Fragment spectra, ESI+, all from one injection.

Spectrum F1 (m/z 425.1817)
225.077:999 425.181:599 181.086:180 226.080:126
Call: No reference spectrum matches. Ranked ion formulas (unconfirmed): C17H30N4NaO5S+, score 0.10. It comes off at 5.8 min.

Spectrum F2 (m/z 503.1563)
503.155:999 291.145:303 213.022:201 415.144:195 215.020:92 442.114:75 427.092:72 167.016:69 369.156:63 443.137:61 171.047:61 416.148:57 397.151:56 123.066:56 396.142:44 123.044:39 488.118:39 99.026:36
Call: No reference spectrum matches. No confident formula. By mass alone: 123.066 C5H7N4+, 123.044 C7H7O2+. It comes off at 5.9 min.

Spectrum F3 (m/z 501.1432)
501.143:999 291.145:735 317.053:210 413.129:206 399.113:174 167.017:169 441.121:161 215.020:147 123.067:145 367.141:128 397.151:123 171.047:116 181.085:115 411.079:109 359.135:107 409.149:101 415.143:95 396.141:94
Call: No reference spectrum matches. No confident formula. Mass differences fit C2H4O2 to 441.121, C3H2O3 to 415.143. It comes off at 6.1 min.

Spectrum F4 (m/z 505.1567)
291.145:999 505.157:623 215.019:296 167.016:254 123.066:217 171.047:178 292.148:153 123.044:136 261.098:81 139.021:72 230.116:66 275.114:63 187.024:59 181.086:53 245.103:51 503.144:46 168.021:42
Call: Tentative composition C23H29N4O5S2+. It comes off at 6.1 min.
Annotated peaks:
  123.044: C7H7O2+
  123.066: C5H7N4+
  139.021: C7H7OS+
  167.016: C8H7O2S+
  171.047: C8H11O2S+
  181.086: C10H13O3+
  230.116: C14H16NO2+
  245.103: C12H13N4O2+
  505.157: precursor

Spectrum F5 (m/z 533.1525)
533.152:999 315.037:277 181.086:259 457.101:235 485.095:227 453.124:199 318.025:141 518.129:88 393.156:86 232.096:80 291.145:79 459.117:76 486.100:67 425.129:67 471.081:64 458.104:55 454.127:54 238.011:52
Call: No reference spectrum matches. Ranked ion formulas (unconfirmed): C20H29N4O11S+, score 0.15. It comes off at 6.7 min.

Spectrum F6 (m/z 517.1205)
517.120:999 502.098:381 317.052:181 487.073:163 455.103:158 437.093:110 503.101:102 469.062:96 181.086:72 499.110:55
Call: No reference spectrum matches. Ranked ion formulas (unconfirmed): C22H26KN2O10+, score 0.11. Mass differences fit H2O to 499.110. It comes off at 8.1 min.

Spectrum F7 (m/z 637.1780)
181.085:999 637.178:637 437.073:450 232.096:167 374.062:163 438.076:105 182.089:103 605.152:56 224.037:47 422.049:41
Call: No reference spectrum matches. Ranked ion formulas (unconfirmed): C33H30N2NaO10+, score 0.11. It comes off at 8.7 min.

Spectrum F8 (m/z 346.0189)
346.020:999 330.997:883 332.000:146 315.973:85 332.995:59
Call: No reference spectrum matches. Ranked ion formulas (unconfirmed): C16H12NO4S2+, score 0.13. It comes off at 9.8 min.

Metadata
Organism: Burkholderia cenocepacia
Acquired on: impact II
Strain: K56-2
Extract: ethyl acetate
Medium: M9 minimal medium
Method: positive mode, impact II
Genotype: hmgA mutant (pyomelanin-producing)
Title: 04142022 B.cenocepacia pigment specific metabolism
